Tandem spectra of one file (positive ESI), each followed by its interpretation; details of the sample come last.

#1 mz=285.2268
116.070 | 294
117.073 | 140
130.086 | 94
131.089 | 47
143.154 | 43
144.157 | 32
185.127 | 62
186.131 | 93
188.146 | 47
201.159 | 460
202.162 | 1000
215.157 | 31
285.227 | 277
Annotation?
By mass alone: 130.086 C6H12NO2+, 116.070 C5H10NO2+. Retention time: 248 s.

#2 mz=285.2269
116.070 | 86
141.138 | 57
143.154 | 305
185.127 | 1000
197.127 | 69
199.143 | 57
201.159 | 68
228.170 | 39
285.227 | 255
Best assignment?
Candidate ion formulas, none certain: C14H29N4O2+, score 0.77. The first would be C14H28N4O2 as [M+H]+. Under C14H29N4O2+: main product ions: 201.159 C10H21N2O2+, 199.143 C10H19N2O2+, 197.127 C10H17N2O2+, 185.127 C9H17N2O2+, 143.154 C8H19N2+, 141.138 C8H17N2+, 116.070 C5H10NO2+. Retention time: 262 s.

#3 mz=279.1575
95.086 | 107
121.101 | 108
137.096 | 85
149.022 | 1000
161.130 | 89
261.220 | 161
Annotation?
C16H23O4+; most likely C16H22O4 as [M+H]+. No structure assigned. Likely class: Benzene and substituted derivatives. Confidence 0.95. Retention time: 263 s.
Fragment ions: 95.086 C7H11+ loss of C9H12O4 | 121.101 C9H13+ loss of C7H10O4 | 137.096 C9H13O+ loss of C7H10O3 | 149.022 C8H5O3+ loss of C8H18O
Ranked candidates for C16H22O4 [M+H]+: Dibutyl phthalate, CCCCOC(=O)c1ccccc1C(=O)OCCCC: 0.30 | Diisobutyl phthalate, CC(C)COC(=O)c1ccccc1C(=O)OCC(C)C: 0.07 | MEHP, CCCCC(CC)COC(=O)c1ccccc1C(=O)O: 0.05 | none of these: 0.58

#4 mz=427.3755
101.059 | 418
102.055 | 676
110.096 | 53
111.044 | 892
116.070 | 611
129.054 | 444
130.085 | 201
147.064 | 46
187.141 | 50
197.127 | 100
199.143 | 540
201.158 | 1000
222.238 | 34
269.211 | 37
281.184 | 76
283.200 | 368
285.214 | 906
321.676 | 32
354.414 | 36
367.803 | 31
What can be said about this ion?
By mass alone: 130.085 C6H12NO2+, 129.054 C6H9O3+, 116.070 C5H10NO2+, 111.044 C6H7O2+, 110.096 C7H12N+, 102.055 C4H8NO2+, 101.059 C5H9O2+. Retention time: 267 s.

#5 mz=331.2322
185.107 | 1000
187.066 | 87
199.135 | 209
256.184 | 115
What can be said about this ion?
Candidate ion formulas, none certain: C15H31N4O4+, score 0.18. Retention time: 271 s.

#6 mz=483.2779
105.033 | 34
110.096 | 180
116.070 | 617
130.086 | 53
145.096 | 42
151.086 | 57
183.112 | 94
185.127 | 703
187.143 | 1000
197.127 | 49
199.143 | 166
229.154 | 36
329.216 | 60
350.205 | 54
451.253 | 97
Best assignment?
Candidate ion formulas, none certain: C23H39N4O7+, score 0.35. By mass alone: 151.086 C8H11N2O+, 130.086 C6H12NO2+, 116.070 C5H10NO2+, 110.096 C7H12N+. Retention time: 277 s.

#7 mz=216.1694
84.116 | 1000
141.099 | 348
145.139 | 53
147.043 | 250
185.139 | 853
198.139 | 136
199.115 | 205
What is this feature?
The ion is C10H22N3O2+. This scan alone may not settle the call. Much of the strong signal is not assigned to this ion. Retention time: 280 s.

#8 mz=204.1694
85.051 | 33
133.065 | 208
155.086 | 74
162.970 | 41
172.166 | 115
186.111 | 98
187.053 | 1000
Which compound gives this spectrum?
The ion is C9H22N3O2+. This scan alone may not settle the call. Much of the strong signal is not assigned to this ion. Retention time: 282 s.

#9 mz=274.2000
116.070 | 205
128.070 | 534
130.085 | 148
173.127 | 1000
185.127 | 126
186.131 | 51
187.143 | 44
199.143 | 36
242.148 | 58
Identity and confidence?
By mass alone: 130.085 C6H12NO2+, 128.070 C6H10NO2+, 116.070 C5H10NO2+. Retention time: 288 s.

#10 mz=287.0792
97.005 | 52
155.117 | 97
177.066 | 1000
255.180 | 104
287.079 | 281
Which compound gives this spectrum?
Ion formula probably C9H21O6P2+. Confidence 0.67. Retention time: 320 s.
Fragment ions: 97.005 CH6O3P+ loss of C8H15O3P | 177.066 C7H14O3P+ loss of C2H7O3P | 287.079 precursor
Ranked candidates for C9H20O6P2 [M+H]+: CCC1(COP(C)(=O)OC)COP(C)(=O)OC1: 0.47 | none of these: 0.53

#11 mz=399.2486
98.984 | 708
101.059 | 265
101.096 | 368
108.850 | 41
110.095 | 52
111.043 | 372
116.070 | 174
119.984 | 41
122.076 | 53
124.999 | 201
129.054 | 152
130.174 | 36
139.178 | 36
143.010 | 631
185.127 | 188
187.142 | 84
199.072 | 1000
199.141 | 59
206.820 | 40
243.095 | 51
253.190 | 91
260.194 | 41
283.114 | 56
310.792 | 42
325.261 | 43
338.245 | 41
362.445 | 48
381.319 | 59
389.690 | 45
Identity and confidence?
By mass alone: 129.054 C6H9O3+, 116.070 C5H10NO2+, 111.043 C6H7O2+, 110.095 C7H12N+, 101.096 C6H13O+, 101.059 C5H9O2+. Retention time: 329 s.

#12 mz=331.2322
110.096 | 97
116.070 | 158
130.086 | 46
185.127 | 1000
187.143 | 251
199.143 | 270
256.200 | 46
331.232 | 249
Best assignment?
Candidate ion formulas, none certain: C15H31N4O4+, score 0.76. The first would be C15H30N4O4 as [M+H]+. Under C15H31N4O4+: peaks explained: 256.200 C13H26N3O2+, 199.143 C10H19N2O2+, 187.143 C9H19N2O2+, 185.127 C9H17N2O2+, 130.086 C6H12NO2+, 116.070 C5H10NO2+, 110.096 C7H12N+. Retention time: 332 s.

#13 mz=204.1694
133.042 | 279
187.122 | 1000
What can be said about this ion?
The ion is C9H22N3O2+. This scan alone may not settle the call. Much of the strong signal is not assigned to this ion. Retention time: 342 s.

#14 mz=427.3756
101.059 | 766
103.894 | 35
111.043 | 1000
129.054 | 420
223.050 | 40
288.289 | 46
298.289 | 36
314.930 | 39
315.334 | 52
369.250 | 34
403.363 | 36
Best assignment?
C26H51O4+; most likely C26H50O4 as [M+H]+. No structure assigned. Likely class: Fatty Acyls. Confidence 0.98. Retention time: 346 s.
Fragment ions: 101.059 C5H9O2+ | 111.043 C6H7O2+ | 129.054 C6H9O3+
Ranked candidates for C26H50O4 [M+H]+: bis(8-methylnonyl) hexanedioate, CC(C)CCCCCCCOC(=O)CCCCC(=O)OCCCCCCCC(C)C: 0.21 | didecyl hexanedioate, CCCCCCCCCCOC(=O)CCCCC(=O)OCCCCCCCCCC: 0.08 | bis(5-methyl-2-propan-2-ylhexyl) hexanedioate, CC(C)CCC(COC(=O)CCCCC(=O)OCC(CCC(C)C)C(C)C)C(C)C: 0.03 | none of these: 0.68

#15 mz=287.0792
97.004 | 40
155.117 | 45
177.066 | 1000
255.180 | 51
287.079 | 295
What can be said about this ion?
Ion formula probably C9H21O6P2+. Confidence 0.67. Retention time: 383 s.
Fragment ions: 177.066 C7H14O3P+ loss of C2H7O3P | 287.079 precursor
Ranked candidates for C9H20O6P2 [M+H]+: CCC1(COP(C)(=O)OC)COP(C)(=O)OC1: 0.47 | none of these: 0.53

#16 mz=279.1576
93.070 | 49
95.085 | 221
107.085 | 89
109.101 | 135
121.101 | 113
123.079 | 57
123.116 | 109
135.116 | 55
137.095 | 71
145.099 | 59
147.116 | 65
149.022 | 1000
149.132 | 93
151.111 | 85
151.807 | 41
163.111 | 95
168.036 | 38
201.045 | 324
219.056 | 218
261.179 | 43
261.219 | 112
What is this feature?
C16H23O4+; most likely C16H22O4 as [M+H]+. No structure assigned. Likely class: Benzene and substituted derivatives. Confidence 0.98. Retention time: 391 s.
Fragment ions: 93.070 C7H9+ loss of C9H14O4 | 95.085 C7H11+ loss of C9H12O4 | 107.085 C8H11+ loss of C8H12O4 | 109.101 C8H13+ loss of C8H10O4 | 121.101 C9H13+ loss of C7H10O4 | 123.079 C8H11O+ loss of C8H12O3 | 123.116 C9H15+ loss of C7H8O4 | 135.116 C10H15+ loss of C6H8O4 | 137.095 C9H13O+ loss of C7H10O3 | 147.116 C11H15+ loss of C5H8O4 | 149.022 C8H5O3+ loss of C8H18O | 149.132 C11H17+ loss of C5H6O4 | 151.111 C10H15O+ loss of C6H8O3 | 163.111 C11H15O+ loss of C5H8O3
Ranked candidates for C16H22O4 [M+H]+: Dibutyl phthalate, CCCCOC(=O)c1ccccc1C(=O)OCCCC: 0.30 | Diisobutyl phthalate, CC(C)COC(=O)c1ccccc1C(=O)OCC(C)C: 0.07 | none of these: 0.63

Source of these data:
Species: Mus musculus
Mass spectrometer: LTQ Orbitrap Velos Pro
Preparation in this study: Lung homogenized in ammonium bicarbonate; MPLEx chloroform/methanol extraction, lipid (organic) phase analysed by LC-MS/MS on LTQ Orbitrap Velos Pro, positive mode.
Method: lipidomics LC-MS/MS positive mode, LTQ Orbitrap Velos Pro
Time: 4 days
Material: lung
Study: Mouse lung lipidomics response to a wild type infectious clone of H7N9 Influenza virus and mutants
